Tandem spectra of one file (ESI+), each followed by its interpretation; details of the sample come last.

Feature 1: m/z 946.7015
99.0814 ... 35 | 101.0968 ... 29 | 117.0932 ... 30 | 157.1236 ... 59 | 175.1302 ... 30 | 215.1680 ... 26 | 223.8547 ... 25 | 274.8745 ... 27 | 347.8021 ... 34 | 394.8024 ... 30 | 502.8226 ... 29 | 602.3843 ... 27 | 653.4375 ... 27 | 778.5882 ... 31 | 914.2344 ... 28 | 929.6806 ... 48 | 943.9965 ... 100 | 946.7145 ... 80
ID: Low-mass fragments fit 157.1236 C9H17O2+, 99.0814 C6H11O+. tR 7.8 min.

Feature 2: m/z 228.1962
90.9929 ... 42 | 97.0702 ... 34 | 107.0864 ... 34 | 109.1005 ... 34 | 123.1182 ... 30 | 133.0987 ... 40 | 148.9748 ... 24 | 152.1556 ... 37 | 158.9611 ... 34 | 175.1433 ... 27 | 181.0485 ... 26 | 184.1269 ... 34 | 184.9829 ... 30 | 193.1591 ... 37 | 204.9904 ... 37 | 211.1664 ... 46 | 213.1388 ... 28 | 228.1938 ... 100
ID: Tentative composition C13H26NO2+. Some main peaks are unassigned, so the spectrum may be mixed. tR 7.8 min.

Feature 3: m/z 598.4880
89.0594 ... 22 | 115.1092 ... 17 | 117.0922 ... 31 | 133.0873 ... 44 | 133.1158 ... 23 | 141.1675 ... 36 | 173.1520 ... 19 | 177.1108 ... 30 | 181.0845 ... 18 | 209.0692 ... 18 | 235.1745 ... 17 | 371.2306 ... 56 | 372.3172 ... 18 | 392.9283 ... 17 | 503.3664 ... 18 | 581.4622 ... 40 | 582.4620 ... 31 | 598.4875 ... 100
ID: Tentative composition C31H68NO9+. tR 7.8 min.

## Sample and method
Species: Homo sapiens
Instrument: maXis
Run details: method: C18 positive ESI, maXis Q-TOF; time: week 8; treatment: personal products resumed; clinical group: healthy; material: skin swab, Armpit
Study: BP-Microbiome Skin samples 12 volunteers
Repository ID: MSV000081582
